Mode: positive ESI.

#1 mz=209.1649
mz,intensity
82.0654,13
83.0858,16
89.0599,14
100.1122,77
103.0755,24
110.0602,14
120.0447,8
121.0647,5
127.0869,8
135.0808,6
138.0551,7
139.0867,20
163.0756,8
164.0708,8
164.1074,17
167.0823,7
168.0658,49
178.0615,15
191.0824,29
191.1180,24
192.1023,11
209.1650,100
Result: Ion formula C12H21N2O+; adduct and structure open. Eluted at 162 s.

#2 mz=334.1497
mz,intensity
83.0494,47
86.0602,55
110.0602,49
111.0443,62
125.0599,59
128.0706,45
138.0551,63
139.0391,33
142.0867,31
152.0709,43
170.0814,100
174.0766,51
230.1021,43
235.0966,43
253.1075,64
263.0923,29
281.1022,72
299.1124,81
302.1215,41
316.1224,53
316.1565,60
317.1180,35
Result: Ion formula probably C14H24NO8+. Eluted at 162 s.
Peaks:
- m/z 83.0494 C5H7O+
- m/z 111.0443 C6H7O2+
- m/z 125.0599 C7H9O2+
- m/z 139.0391 C7H7O3+ loss of C7H17NO5
- m/z 152.0709 C8H10NO2+ loss of C6H14O6
- m/z 170.0814 C8H12NO3+ loss of C6H12O5
- m/z 174.0766 C7H12NO4+ loss of C7H12O4
- m/z 230.1021 C10H16NO5+ loss of C4H8O3
- m/z 235.0966 C13H15O4+ loss of CH9NO4
- m/z 253.1075 C13H17O5+ loss of CH7NO3
- m/z 263.0923 C14H15O5+ loss of H9NO3
- m/z 281.1022 C14H17O6+ loss of 2 H2O + NH3
- m/z 299.1124 C14H19O7+ loss of H2O + NH3

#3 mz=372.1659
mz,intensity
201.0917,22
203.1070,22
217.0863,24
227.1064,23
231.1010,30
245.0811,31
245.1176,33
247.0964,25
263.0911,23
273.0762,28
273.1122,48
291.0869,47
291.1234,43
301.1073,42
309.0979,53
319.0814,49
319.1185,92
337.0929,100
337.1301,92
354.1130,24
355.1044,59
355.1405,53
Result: Ion C17H26NO8+, likely [M+NH4]+ of C17H22O8; structure open. Eluted at 156 s.
Peaks:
- m/z 201.0917 C13H13O2+ loss of C4H13NO6
- m/z 203.1070 C13H15O2+ loss of C4H11NO6
- m/z 227.1064 C15H15O2+ loss of C2H11NO6
- m/z 231.1010 C14H15O3+ loss of C3H11NO5
- m/z 245.0811 C14H13O4+ loss of C3H13NO4
- m/z 245.1176 C15H17O3+ loss of C2H9NO5
- m/z 247.0964 C14H15O4+ loss of C3H11NO4
- m/z 263.0911 C14H15O5+ loss of C3H11NO3
- m/z 273.0762 C15H13O5+ loss of C2H13NO3
- m/z 273.1122 C16H17O4+ loss of CH9NO4
- m/z 291.0869 C15H15O6+ loss of C2H11NO2
- m/z 291.1234 C16H19O5+ loss of CH7NO3
- m/z 301.1073 C17H17O5+ loss of H9NO3
- m/z 309.0979 C15H17O7+ loss of C2H9NO
- m/z 319.1185 C17H19O6+ loss of 2 H2O + NH3

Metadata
Source given for the study: Ocean Environmental Samples
Instrument: Q Exactive
Study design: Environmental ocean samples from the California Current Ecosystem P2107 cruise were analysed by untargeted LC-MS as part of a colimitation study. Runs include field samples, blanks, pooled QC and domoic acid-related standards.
Method: Q Exactive
Data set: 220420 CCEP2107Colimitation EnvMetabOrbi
